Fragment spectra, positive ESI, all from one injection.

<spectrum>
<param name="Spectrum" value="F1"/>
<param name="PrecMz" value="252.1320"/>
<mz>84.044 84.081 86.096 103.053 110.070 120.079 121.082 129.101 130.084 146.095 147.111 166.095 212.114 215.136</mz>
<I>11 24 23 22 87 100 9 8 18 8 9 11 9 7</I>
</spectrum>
Fragments with one fitting formula: 86.096 C5H12N+, 84.081 C5H10N+. RT = 172 s

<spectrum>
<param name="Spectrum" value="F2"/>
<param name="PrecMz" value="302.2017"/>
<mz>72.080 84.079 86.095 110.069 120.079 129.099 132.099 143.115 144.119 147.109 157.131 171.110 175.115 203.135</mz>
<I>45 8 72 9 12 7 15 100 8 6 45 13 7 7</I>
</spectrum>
Fragments with one fitting formula: 86.095 C5H12N+, 84.079 C5H10N+, 72.080 C4H10N+. RT = 186 s

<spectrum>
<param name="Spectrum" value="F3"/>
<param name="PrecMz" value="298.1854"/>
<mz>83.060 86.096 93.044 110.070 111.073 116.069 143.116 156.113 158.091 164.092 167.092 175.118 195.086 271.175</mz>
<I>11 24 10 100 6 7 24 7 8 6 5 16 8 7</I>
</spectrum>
Fragments with one fitting formula: 86.096 C5H12N+. RT = 164 s

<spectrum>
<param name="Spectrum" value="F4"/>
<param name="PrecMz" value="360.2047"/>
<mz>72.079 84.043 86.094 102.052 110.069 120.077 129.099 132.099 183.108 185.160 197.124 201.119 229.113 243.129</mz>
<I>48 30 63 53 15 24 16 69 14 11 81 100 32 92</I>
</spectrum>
Fragments with one fitting formula: 72.079 C4H10N+. RT = 193 s

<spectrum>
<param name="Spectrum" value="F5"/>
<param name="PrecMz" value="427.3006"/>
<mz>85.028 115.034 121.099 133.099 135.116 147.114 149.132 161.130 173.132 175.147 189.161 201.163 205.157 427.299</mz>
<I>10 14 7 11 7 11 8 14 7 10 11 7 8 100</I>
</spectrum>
No confident match or formula. RT = 408 s

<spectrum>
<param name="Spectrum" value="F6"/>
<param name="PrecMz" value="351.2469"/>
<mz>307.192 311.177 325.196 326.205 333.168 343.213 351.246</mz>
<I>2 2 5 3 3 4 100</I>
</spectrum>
Best ion formula, uncertain: C19H36NaO4+. Another ion of the same compound would help confirm this. RT = 401 s

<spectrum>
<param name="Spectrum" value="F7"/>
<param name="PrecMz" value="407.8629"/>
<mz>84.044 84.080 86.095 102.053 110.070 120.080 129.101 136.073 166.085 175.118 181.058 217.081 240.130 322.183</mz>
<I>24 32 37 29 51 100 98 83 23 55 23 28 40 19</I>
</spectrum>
Fragments with one fitting formula: 86.095 C5H12N+, 84.080 C5H10N+. RT = 173 s

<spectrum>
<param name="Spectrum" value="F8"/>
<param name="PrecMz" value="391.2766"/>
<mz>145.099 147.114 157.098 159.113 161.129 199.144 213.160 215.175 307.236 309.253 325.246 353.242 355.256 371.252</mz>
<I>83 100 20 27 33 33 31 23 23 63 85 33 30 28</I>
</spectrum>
Neutral losses: 2 H2O to 355.256. RT = 358 s

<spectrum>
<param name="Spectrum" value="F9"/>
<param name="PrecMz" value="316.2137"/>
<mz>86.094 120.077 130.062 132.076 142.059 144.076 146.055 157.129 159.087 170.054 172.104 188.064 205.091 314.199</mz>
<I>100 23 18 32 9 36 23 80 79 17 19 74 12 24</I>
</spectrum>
Best ion formula, uncertain: C16H30NO5+. A better scan would help confirm this. Some main peaks are unassigned, so the spectrum may be mixed. RT = 210 s

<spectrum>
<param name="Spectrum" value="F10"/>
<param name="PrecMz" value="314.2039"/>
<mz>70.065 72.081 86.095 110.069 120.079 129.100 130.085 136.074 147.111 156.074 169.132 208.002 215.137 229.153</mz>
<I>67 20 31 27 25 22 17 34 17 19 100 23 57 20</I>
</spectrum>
Fragments with one fitting formula: 147.111 C6H15N2O2+, 86.095 C5H12N+, 72.081 C4H10N+, 70.065 C4H8N+. RT = 170 s

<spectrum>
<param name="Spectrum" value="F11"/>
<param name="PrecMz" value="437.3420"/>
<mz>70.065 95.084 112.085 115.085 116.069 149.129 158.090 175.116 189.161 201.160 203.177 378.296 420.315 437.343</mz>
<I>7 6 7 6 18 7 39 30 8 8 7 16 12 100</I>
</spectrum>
Neutral losses: NH3 to 420.315. Fragments with one fitting formula: 115.085 C5H11N2O+, 70.065 C4H8N+. RT = 378 s

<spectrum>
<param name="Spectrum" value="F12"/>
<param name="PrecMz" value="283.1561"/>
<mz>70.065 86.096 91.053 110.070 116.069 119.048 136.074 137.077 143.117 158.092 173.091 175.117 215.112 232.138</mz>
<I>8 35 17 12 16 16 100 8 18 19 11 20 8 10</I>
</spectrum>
Tentative formulas, best first: C16H19N4O+, score 0.18. Fragments with one fitting formula: 86.096 C5H12N+, 70.065 C4H8N+. RT = 167 s

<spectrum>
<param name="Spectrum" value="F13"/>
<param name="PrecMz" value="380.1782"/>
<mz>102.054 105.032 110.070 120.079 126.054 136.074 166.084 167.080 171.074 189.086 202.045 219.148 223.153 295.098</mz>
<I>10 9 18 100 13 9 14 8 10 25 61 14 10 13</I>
<ann>"C4H8NO2+" "" "C5H8N3+" "" "C6H8NO2+" "C8H10NO+" "C9H12NO2+" "C8H11N2O2+" "" "C7H13N2O4+" "C6H8N3O5+" "C13H19N2O+" "" ""</ann>
</spectrum>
Ion C18H26N3O6+, likely [M+H]+ of C18H25N3O6; structure open. RT = 169 s.
Chance of each structure for C18H25N3O6 [M+H]+: Val-Phe-Asp, CC(C)C(N)C(=O)NC(Cc1ccccc1)C(=O)NC(CC(=O)O)C(=O)O, p=0.20; not listed, p=0.80

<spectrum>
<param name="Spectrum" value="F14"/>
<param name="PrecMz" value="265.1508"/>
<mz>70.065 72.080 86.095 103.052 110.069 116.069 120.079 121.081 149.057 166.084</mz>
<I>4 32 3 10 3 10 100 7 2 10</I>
<ann>"" "C4H10N+" "" "C8H7+" "" "" "" "" "" ""</ann>
</spectrum>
Ion C14H21N2O3+, likely [M+H]+ of C14H20N2O3; structure open. Likely class: Carboxylic acids and derivatives. RT = 179 s.
Chance of each structure for C14H20N2O3 [M+H]+: Valylphenylalanine, CC(C)C(N)C(=O)NC(Cc1ccccc1)C(=O)O, p=0.10; not listed, p=0.90

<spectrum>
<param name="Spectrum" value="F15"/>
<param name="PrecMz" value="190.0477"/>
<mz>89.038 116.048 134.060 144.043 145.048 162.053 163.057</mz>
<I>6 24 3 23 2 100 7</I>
<ann>"C7H5+" "C8H6N+" "" "C9H6NO+" "" "C9H8NO2+" ""</ann>
</spectrum>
Likely Kynurenic acid, O=C(O)c1cc(=O)c2ccccc2[nH]1 (C10H7NO3, [M+H]+). Likely class: Quinolines and derivatives. RT = 168 s.
Chance of each structure for C10H7NO3 [M+H]+: Kynurenic acid, O=C(O)c1cc(=O)c2ccccc2[nH]1, p=0.80; 8-hydroxy-2-quinolinecarboxylic acid, O=C(O)c1ccc2cccc(O)c2n1, p=0.05; not listed, p=0.15

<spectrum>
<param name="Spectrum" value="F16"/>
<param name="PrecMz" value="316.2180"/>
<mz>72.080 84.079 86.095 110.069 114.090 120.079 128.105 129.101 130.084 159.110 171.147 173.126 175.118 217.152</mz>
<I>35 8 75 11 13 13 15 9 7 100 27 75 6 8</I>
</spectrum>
Fragments with one fitting formula: 86.095 C5H12N+, 84.079 C5H10N+, 72.080 C4H10N+. RT = 179 s

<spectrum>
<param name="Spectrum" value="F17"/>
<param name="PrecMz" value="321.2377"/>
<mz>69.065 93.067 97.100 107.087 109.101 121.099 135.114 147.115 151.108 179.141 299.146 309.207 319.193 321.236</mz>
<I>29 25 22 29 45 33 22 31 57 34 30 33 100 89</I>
<ann>"" "" "C7H13+" "C8H11+" "C8H13+" "" "" "" "C8H16NaO+" "C10H20NaO+" "" "" "" "precursor"</ann>
</spectrum>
Best ion formula, uncertain: C18H34NaO3+. Another ion of the same compound would help confirm this. RT = 413 s

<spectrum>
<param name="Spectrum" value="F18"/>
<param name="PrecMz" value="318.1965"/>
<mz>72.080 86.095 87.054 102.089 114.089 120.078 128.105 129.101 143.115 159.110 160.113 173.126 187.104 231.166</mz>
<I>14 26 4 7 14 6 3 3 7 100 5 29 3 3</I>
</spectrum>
Fragments with one fitting formula: 86.095 C5H12N+, 72.080 C4H10N+. RT = 183 s

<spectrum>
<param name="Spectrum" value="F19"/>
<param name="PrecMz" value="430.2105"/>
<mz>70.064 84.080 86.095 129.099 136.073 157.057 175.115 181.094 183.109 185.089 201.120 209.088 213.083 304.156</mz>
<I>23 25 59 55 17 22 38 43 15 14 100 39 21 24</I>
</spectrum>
Fragments with one fitting formula: 86.095 C5H12N+, 84.080 C5H10N+, 70.064 C4H8N+. RT = 187 s

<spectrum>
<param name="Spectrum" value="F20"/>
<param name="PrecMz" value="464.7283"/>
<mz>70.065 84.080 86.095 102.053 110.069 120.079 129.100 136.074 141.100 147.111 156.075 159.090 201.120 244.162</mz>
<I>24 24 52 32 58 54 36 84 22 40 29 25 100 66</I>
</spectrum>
Fragments with one fitting formula: 147.111 C6H15N2O2+, 86.095 C5H12N+, 84.080 C5H10N+, 70.065 C4H8N+. RT = 180 s

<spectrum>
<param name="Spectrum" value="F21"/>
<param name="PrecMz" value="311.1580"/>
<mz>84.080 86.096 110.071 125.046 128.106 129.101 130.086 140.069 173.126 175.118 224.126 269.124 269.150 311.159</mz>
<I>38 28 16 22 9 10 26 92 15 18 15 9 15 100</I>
<ann>"C5H10N+" "C5H12N+" "" "C3H9O5+" "C7H14NO+" "C6H13N2O+" "C6H12NO2+" "C7H10NO2+" "C8H17N2O2+" "" "C12H18NO3+" "" "C13H21N2O4+" "precursor"</ann>
</spectrum>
Best ion formula, uncertain: C15H23N2O5+. A better scan would help confirm this. RT = 165 s

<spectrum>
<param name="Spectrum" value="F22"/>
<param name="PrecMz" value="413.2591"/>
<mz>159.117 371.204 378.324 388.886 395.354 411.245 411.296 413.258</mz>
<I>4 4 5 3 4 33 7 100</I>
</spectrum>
Tentative formulas, best first: C28H33N2O+, score 0.13. Fragments with one fitting formula: 159.117 C12H15+. RT = 357 s

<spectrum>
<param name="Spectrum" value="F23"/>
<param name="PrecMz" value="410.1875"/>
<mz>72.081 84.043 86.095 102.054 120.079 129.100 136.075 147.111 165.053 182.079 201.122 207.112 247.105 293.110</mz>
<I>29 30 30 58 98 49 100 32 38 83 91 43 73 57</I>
<ann>"C4H10N+" "C4H6NO+" "C5H12N+" "C4H8NO2+" "" "C6H13N2O+" "C8H10NO+" "C6H15N2O2+" "" "" "C9H17N2O3+" "C11H15N2O2+" "" "C14H17N2O5+"</ann>
</spectrum>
[M+H]+ of C19H27N3O7; a weak lead is Glu-Val-Tyr, CC(C)C(NC(=O)C(N)CCC(=O)O)C(=O)NC(Cc1ccc(O)cc1)C(=O)O or something close to it. RT = 170 s.
Chance of each structure for C19H27N3O7 [M+H]+: Glu-Val-Tyr, CC(C)C(NC(=O)C(N)CCC(=O)O)C(=O)NC(Cc1ccc(O)cc1)C(=O)O, p=0.08; Val-Glu-Tyr, CC(C)C(N)C(=O)NC(CCC(=O)O)C(=O)NC(Cc1ccc(O)cc1)C(=O)O, p=0.05; not listed, p=0.87

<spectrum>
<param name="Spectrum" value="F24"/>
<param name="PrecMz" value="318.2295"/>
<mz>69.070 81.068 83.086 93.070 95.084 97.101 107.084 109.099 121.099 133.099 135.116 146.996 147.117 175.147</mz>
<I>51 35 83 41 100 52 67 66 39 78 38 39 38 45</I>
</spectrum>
Fragments with one fitting formula: 97.101 C7H13+, 83.086 C6H11+, 69.070 C5H9+. RT = 414 s

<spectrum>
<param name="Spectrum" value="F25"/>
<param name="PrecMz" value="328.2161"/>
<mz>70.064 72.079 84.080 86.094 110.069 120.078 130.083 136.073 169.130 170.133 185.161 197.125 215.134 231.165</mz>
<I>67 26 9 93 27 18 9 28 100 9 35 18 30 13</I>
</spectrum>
Fragments with one fitting formula: 84.080 C5H10N+, 72.079 C4H10N+, 70.064 C4H8N+. RT = 193 s

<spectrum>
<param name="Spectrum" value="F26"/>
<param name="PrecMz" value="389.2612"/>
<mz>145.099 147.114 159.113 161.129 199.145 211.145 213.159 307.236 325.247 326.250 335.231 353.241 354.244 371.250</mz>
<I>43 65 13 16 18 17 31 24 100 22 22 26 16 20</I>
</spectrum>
Neutral losses: H2O to 371.250, 2 H2O to 353.241, 3 H2O to 335.231, CH2O2 + H2O to 325.247. RT = 360 s

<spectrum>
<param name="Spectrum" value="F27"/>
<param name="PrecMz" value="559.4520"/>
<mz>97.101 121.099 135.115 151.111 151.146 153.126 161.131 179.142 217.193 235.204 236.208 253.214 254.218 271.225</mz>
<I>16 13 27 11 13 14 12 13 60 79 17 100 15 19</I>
<ann>"C7H13+" "C9H13+" "C10H15+" "C10H15O+" "C11H19+" "C10H17O+" "C12H17+" "C12H19O+" "C16H25+" "C16H27O+" "" "C16H29O2+" "" "C16H31O3+"</ann>
</spectrum>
Best ion formula, uncertain: C32H63O7+. RT = 416 s.
Chance of each structure for C32H62O7 [M+H]+: O=C(O)CCCCCCCCC(O)CCCCCCOC(=O)CCCCCCCCC(O)CCCCCCO, p=0.07; O=C(O)CCCCCCCCC(CCCCCCO)OC(=O)CCCCCCCCC(O)CCCCCCO, p=0.06; not listed, p=0.87

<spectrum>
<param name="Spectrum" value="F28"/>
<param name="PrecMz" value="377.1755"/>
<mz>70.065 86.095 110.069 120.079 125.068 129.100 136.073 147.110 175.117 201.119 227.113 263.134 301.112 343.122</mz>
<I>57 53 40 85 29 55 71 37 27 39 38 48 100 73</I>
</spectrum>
Fragments with one fitting formula: 86.095 C5H12N+, 70.065 C4H8N+. RT = 188 s

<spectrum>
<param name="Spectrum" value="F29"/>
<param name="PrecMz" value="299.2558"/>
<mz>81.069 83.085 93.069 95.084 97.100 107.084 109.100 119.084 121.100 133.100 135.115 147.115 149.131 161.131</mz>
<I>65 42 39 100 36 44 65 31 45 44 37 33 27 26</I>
<ann>"C6H9+" "C6H11+" "C7H9+" "C7H11+" "C7H13+" "C8H11+" "C8H13+" "C9H11+" "C9H13+" "C10H13+" "C10H15+" "C11H15+" "C11H17+" "C12H17+"</ann>
</spectrum>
A weak lead: FA 18:1;O, C18H34O3, [M+H]+. RT = 414 s

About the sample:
Sample origin: Mus musculus
Mass spectrometer: maXis
Study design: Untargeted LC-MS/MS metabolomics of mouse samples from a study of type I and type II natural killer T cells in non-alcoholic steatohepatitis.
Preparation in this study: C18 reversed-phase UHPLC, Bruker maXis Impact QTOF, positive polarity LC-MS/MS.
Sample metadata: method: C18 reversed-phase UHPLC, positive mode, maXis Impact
Dataset: SEED - Role of type I and type II natural killer T (NKT) cells in NASH (Non-alcoholic steatohepatitis)
